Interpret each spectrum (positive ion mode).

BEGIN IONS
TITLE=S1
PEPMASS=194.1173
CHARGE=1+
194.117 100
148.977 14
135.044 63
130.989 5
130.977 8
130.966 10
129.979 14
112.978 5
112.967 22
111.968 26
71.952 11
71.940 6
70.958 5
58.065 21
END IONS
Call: Ion C11H16NO2+, likely [M]+ of C11H16NO2; structure open. Retention time: 7.8 min.

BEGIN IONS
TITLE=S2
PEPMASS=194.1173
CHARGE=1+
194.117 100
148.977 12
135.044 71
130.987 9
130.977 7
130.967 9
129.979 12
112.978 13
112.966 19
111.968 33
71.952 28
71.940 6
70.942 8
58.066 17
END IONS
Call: Ion C11H16NO2+, likely [M]+ of C11H16NO2; structure open. Retention time: 7.3 min.

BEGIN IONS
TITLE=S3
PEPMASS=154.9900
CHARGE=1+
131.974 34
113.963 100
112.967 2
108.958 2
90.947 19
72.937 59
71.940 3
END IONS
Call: Reads as inorganic or metal-containing ion. Retention time: 7.9 min.

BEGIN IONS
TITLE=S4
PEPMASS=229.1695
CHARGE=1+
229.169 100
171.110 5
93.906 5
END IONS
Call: Ion formula probably C15H21N2+. A better scan would help confirm this. Retention time: 7.4 min.

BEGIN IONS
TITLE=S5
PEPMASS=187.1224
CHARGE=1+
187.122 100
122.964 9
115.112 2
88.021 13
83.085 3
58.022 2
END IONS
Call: No confident formula. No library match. Retention time: 7.5 min.

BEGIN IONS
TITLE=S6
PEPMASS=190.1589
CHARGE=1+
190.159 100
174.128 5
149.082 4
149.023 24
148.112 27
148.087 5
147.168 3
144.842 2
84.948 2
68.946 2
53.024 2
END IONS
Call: The ion is C13H20N+. Retention time: 7.3 min.

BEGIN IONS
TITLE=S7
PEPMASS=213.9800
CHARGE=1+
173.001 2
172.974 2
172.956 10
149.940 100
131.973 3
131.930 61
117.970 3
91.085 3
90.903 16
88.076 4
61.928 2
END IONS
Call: Reads as inorganic or metal-containing ion. Retention time: 7.5 min.

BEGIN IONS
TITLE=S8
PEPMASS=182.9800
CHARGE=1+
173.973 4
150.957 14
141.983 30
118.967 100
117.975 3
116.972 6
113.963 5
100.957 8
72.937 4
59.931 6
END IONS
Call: Reads as inorganic or metal-containing ion. Retention time: 7.6 min.

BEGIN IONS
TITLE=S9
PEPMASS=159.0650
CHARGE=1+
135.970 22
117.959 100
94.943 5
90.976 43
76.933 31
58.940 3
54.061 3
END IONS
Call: Reads as inorganic or metal-containing ion. Retention time: 7.8 min.

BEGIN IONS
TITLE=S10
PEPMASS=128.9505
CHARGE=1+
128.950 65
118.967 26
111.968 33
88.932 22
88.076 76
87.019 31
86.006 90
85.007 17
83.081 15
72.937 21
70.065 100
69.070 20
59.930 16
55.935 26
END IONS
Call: Probably not a sample metabolite as such: iron adduct ion, FeC2H3NO2+. A better scan would help confirm this. Retention time: 7.6 min.

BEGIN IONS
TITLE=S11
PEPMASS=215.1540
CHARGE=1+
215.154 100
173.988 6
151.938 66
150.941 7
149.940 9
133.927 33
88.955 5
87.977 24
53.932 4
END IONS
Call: Reads as inorganic or metal-containing ion. Retention time: 7.4 min.

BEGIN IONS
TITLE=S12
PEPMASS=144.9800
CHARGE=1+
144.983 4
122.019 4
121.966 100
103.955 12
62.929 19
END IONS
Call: Reads as inorganic or metal-containing ion. A better scan would help confirm this. Retention time: 7.4 min.

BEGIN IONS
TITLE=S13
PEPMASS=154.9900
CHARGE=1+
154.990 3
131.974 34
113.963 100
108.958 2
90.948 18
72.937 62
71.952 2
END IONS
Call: Reads as inorganic or metal-containing ion. Retention time: 7.5 min.

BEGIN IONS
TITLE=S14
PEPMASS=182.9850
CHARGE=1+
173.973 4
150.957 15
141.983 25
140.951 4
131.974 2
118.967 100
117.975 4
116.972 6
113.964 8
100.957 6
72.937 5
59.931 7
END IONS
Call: Reads as inorganic or metal-containing ion. Retention time: 7.3 min.

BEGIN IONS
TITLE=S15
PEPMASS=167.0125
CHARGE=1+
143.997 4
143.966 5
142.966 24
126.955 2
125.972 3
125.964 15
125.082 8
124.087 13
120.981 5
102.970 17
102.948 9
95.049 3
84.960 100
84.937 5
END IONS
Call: Reads as inorganic or metal-containing ion. Retention time: 7.5 min.

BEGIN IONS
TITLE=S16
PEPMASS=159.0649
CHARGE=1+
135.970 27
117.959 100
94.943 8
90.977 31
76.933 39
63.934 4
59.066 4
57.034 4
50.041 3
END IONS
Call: Reads as inorganic or metal-containing ion. Retention time: 7.4 min.

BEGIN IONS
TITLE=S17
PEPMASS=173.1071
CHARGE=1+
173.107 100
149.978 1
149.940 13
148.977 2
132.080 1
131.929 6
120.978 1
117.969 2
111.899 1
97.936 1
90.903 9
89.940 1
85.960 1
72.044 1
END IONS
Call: Reads as inorganic or metal-containing ion. Retention time: 7.7 min.

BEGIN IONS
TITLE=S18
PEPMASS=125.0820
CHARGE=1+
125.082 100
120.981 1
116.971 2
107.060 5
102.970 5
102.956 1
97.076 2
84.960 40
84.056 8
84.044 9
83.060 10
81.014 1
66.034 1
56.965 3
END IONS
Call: Ion C5H9N4+, likely [M+H]+ of C5H8N4; structure open. Retention time: 7.4 min.

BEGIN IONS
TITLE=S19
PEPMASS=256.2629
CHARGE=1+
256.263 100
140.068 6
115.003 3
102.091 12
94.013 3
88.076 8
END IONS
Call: Ion C16H34NO+, likely [M+H]+ of C16H33NO; structure open. Retention time: 7.6 min.
Annotated peaks: 256.263: C16H34NO+ (precursor); 102.091: C5H12NO+ loss of C11H22; 88.076: C4H10NO+ loss of C12H24
Ranked candidates for C16H33NO [M+H]+: Palmitamide, CCCCCCCCCCCCCCCC(N)=O, p=30%; N-tetradecylacetamide, CCCCCCCCCCCCCCNC(C)=O, p=7%; N-(12-methyltridecyl)acetamide, CC(=O)NCCCCCCCCCCCC(C)C, p=7%; something else, p=56%

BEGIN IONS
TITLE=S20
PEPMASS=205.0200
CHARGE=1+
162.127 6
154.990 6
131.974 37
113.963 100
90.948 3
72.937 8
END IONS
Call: Reads as inorganic or metal-containing ion. Retention time: 7.7 min.

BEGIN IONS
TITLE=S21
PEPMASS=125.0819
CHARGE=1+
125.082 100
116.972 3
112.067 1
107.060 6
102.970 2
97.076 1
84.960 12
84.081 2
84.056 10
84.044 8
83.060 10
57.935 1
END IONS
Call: Ion formula probably C5H9N4+. Retention time: 7.9 min.

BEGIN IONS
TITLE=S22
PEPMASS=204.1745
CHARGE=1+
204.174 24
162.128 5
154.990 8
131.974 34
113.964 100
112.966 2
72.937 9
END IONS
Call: Ion formula probably C14H22N+. Another ion of the same compound would help confirm this. Some main peaks are unassigned, so the spectrum may be mixed. Retention time: 7.2 min.

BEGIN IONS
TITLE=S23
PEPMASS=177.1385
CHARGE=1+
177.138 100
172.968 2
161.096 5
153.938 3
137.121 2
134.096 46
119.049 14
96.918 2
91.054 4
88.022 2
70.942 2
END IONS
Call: The ion is C11H17N2+. A better scan would help confirm this. Retention time: 7.2 min.
Annotated peaks: 177.138: C11H17N2+ (precursor); 134.096: C9H12N+ loss of C2H5N; 91.054: C7H7+ loss of C4H10N2
Ranked candidates for C11H16N2 [M+H]+: 1-methyl-3-phenylpiperazine, CN1CCNC(c2ccccc2)C1, p=14%; 1-(3-Methylphenyl)piperazine, Cc1cccc(N2CCNCC2)c1, p=9%; 1-(4-methylphenyl)piperazine, Cc1ccc(N2CCNCC2)cc1, p=3%; something else, p=74%

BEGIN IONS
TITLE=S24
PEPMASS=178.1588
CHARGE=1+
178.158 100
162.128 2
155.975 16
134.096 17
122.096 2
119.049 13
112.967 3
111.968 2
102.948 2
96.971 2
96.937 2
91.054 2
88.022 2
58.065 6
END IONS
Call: Ion formula probably C12H20N+. Retention time: 7.4 min.

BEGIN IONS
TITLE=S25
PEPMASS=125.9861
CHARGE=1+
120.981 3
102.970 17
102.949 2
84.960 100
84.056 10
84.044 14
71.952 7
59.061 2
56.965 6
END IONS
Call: Probably not a sample metabolite as such: calcium adduct ion, CaC3H4NO2+. Retention time: 7.3 min.

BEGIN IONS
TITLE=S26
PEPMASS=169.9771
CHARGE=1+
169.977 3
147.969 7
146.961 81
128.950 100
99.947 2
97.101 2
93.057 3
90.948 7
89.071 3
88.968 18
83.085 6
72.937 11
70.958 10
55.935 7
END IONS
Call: Reads as inorganic or metal-containing ion. Retention time: 7.9 min.

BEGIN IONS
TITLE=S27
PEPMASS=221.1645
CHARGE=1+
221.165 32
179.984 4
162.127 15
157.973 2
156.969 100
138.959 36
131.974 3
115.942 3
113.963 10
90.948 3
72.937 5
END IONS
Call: Reads as inorganic or metal-containing ion. Retention time: 7.6 min.

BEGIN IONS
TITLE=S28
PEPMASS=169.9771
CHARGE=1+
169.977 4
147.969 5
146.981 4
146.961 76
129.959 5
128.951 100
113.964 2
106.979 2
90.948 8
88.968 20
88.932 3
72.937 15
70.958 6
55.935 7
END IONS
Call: Reads as inorganic or metal-containing ion. Retention time: 7.2 min.

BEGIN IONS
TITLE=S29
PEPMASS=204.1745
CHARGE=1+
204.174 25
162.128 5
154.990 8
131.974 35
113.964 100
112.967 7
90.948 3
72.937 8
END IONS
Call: Ion formula probably C14H22N+. Another ion of the same compound would help confirm this. Some main peaks are unassigned, so the spectrum may be mixed. Retention time: 7.8 min.

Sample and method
MS platform: Q Exactive
This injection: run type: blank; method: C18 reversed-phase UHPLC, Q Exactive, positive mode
Data set: SEED - Rat Cecum
Accession: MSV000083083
